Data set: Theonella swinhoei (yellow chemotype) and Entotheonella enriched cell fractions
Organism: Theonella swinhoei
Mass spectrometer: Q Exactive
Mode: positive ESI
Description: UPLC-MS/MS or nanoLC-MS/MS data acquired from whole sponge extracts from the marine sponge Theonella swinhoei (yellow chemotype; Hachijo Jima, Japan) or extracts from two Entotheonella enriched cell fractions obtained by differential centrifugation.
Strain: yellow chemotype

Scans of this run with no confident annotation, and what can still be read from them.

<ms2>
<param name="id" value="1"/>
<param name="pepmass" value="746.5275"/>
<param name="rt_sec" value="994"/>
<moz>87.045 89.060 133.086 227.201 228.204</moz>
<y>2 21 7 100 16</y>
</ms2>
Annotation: [M+NH4]+ of C36H72O14; probably CCCCCCCCCCCC(=O)OCCOCCOCCOCCOCCOCCOCCOCCOCCOCCOCCOCCO or a near isomer. Likely class: Fatty Acyls.
Assigned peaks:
  89.060 C4H9O2+
  227.201 C14H27O2+
Structure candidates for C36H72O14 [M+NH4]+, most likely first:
  CCCCCCCCCCCC(=O)OCCOCCOCCOCCOCCOCCOCCOCCOCCOCCOCCOCCO 0.71
  none of these 0.29

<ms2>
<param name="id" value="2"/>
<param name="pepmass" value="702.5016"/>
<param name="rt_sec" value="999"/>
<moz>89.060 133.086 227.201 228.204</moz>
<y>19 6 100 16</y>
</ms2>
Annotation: [M+NH4]+ of C34H68O13; probably CCCCCCCCCCCC(=O)OCCOCCOCCOCCOCCOCCOCCOCCOCCOCCOCCO or a near isomer. Likely class: Fatty Acyls.
Assigned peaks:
  89.060 C4H9O2+
  227.201 C14H27O2+
Structure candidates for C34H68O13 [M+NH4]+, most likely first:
  CCCCCCCCCCCC(=O)OCCOCCOCCOCCOCCOCCOCCOCCOCCOCCOCCO 0.75
  none of these 0.25

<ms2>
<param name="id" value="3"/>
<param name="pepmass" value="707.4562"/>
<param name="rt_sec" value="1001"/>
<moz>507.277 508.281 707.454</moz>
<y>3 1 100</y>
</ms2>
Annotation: Tentatively CCCCCCCCCCCC(=O)OCCOCCOCCOCCOCCOCCOCCOCCOCCOCCOCCO or a related isomer (C34H68O13, [M+Na]+). This ion alone may not settle the call.
Assigned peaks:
  507.277 C22H44NaO11+
  707.454 C34H68NaO13+ precursor

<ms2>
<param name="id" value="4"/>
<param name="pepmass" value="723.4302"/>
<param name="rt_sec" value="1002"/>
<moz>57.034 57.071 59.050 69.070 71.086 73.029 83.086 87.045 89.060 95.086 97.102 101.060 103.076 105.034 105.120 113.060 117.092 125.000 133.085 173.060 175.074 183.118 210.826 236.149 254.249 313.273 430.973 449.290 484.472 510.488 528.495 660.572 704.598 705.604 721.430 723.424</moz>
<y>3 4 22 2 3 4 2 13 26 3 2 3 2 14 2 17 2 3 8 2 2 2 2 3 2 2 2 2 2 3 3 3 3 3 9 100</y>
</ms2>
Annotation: Small ions: 117.092 C6H13O2+, 113.060 C6H9O2+, 97.102 C7H13+, 95.086 C7H11+, 89.060 C4H9O2+, 87.045 C4H7O2+, 83.086 C6H11+, 73.029 C3H5O2+, 71.086 C5H11+, 69.070 C5H9+, 59.050 C3H7O+, 57.071 C4H9+, 57.034 C3H5O+. Often a marker: 89.060 (polyethylene glycol unit); isomers are possible.

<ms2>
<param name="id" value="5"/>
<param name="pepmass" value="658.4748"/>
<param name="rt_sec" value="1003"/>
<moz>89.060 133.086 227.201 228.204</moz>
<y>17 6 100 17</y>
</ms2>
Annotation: Tentatively CCCCCCCCCCCC(=O)OCCOCCOCCOCCOCCOCCOCCOCCOCCOCCO or a related isomer (C32H64O12, [M+NH4]+). Likely class: Fatty Acyls.
Assigned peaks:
  89.060 C4H9O2+
  227.201 C14H27O2+
Structure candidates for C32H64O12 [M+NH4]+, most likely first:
  CCCCCCCCCCCC(=O)OCCOCCOCCOCCOCCOCCOCCOCCOCCOCCO 0.55
  none of these 0.45

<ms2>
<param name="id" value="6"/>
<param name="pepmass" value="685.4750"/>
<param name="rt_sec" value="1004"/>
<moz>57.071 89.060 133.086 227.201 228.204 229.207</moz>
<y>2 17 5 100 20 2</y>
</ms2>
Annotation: [M+H]+ of C34H68O13; probably CCCCCCCCCCCC(=O)OCCOCCOCCOCCOCCOCCOCCOCCOCCOCCOCCO or a near isomer. Likely class: Fatty Acyls.
Assigned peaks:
  89.060 C4H9O2+
  227.201 C14H27O2+
Structure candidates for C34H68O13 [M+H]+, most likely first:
  CCCCCCCCCCCC(=O)OCCOCCOCCOCCOCCOCCOCCOCCOCCOCCOCCO 0.74
  none of these 0.26

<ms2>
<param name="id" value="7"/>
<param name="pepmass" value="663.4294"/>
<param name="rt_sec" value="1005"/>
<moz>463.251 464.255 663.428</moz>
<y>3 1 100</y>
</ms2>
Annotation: [M+Na]+ of C32H64O12; probably CCCCCCCCCCCC(=O)OCCOCCOCCOCCOCCOCCOCCOCCOCCOCCO or a near isomer. Likely class: Fatty Acyls. This ion alone may not settle the call.
Assigned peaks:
  463.251 C20H40NaO10+
  663.428 C32H64NaO12+ precursor

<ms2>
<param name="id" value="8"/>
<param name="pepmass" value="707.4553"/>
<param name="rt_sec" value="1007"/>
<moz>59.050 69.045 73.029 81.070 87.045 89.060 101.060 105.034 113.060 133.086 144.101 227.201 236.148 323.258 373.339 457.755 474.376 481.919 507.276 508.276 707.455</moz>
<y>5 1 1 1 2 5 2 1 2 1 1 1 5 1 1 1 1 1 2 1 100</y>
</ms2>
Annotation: Tentatively CCCCCCCCCCCC(=O)OCCOCCOCCOCCOCCOCCOCCOCCOCCOCCOCCO or a related isomer (C34H68O13, [M+Na]+). This ion alone may not settle the call.
Assigned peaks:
  59.050 C3H7O+
  73.029 C3H5O2+
  81.070 C6H9+
  87.045 C4H7O2+
  89.060 C4H9O2+
  101.060 C5H9O2+
  105.034 C7H5O+
  113.060 C6H9O2+
  227.201 C14H27O2+
  707.455 C34H68NaO13+ precursor

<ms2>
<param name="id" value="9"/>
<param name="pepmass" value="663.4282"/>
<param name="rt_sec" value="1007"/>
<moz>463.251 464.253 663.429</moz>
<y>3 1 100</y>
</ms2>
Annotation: Tentatively CCCCCCCCCCCC(=O)OCCOCCOCCOCCOCCOCCOCCOCCOCCOCCO or a related isomer (C32H64O12, [M+Na]+). Likely class: Fatty Acyls. This ion alone may not settle the call.
Assigned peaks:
  463.251 C20H40NaO10+
  663.429 C32H64NaO12+ precursor

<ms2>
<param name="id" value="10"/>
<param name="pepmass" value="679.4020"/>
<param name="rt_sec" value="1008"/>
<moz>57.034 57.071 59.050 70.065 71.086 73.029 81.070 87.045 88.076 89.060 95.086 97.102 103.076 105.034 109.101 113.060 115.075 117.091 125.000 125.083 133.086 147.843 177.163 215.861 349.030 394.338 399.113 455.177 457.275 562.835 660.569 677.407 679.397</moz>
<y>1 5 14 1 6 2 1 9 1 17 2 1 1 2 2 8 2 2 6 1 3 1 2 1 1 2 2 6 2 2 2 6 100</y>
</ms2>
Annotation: Small ions: 109.101 C8H13+, 97.102 C7H13+, 95.086 C7H11+, 89.060 C4H9O2+, 88.076 C4H10NO+, 87.045 C4H7O2+, 81.070 C6H9+, 73.029 C3H5O2+, 71.086 C5H11+, 70.065 C4H8N+, 59.050 C3H7O+, 57.071 C4H9+, 57.034 C3H5O+. Often a marker: 89.060 (polyethylene glycol unit); isomers are possible.

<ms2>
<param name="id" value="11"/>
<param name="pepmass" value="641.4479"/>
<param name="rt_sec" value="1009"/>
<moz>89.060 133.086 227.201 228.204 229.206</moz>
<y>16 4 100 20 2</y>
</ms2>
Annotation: [M+H]+ of C32H64O12; probably CCCCCCCCCCCC(=O)OCCOCCOCCOCCOCCOCCOCCOCCOCCOCCO or a near isomer. Likely class: Fatty Acyls.
Assigned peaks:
  89.060 C4H9O2+
  227.201 C14H27O2+
Structure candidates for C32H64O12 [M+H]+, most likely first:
  CCCCCCCCCCCC(=O)OCCOCCOCCOCCOCCOCCOCCOCCOCCOCCO 0.78
  none of these 0.22

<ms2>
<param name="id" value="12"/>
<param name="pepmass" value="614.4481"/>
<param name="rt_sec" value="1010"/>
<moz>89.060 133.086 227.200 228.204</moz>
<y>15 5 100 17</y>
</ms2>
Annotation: [M+NH4]+ of C30H60O11; probably CCCCCCCCCCCC(=O)OCCOCCOCCOCCOCCOCCOCCOCCOCCO or a near isomer. Likely class: Fatty Acyls.
Assigned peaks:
  89.060 C4H9O2+
  227.200 C14H27O2+
Structure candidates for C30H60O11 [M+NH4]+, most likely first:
  CCCCCCCCCCCC(=O)OCCOCCOCCOCCOCCOCCOCCOCCOCCO 0.71
  none of these 0.29

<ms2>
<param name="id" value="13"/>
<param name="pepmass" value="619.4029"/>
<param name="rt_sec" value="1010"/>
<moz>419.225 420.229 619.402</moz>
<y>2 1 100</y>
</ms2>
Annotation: Tentatively CCCCCCCCCCCC(=O)OCCOCCOCCOCCOCCOCCOCCOCCOCCO or a related isomer (C30H60O11, [M+Na]+). Likely class: Fatty Acyls. This ion alone may not settle the call.
Assigned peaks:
  419.225 C18H36NaO9+
  619.402 C30H60NaO11+ precursor

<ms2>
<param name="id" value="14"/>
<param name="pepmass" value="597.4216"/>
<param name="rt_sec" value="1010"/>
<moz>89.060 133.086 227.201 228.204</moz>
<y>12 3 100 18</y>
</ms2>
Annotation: [M+H]+ of C30H60O11; probably CCCCCCCCCCCC(=O)OCCOCCOCCOCCOCCOCCOCCOCCOCCO or a near isomer. Likely class: Fatty Acyls.
Assigned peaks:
  89.060 C4H9O2+
  227.201 C14H27O2+
Structure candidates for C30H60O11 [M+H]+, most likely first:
  CCCCCCCCCCCC(=O)OCCOCCOCCOCCOCCOCCOCCOCCOCCO 0.70
  none of these 0.30

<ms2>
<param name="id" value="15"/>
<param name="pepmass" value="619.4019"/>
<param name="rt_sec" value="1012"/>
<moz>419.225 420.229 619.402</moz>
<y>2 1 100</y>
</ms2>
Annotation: Tentatively CCCCCCCCCCCC(=O)OCCOCCOCCOCCOCCOCCOCCOCCOCCO or a related isomer (C30H60O11, [M+Na]+). Likely class: Fatty Acyls. This ion alone may not settle the call.
Assigned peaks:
  419.225 C18H36NaO9+
  619.402 C30H60NaO11+ precursor

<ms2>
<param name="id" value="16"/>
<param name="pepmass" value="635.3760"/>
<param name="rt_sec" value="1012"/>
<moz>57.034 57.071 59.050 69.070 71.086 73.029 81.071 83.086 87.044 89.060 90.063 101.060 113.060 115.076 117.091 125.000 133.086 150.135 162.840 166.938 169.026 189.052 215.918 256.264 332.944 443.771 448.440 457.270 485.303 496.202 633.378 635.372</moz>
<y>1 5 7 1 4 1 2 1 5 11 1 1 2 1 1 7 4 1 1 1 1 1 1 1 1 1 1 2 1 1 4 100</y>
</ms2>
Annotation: Small ions: 101.060 C5H9O2+, 89.060 C4H9O2+, 87.044 C4H7O2+, 83.086 C6H11+, 81.071 C6H9+, 73.029 C3H5O2+, 71.086 C5H11+, 69.070 C5H9+, 59.050 C3H7O+, 57.071 C4H9+, 57.034 C3H5O+. Often a marker: 89.060 (polyethylene glycol unit); isomers are possible.
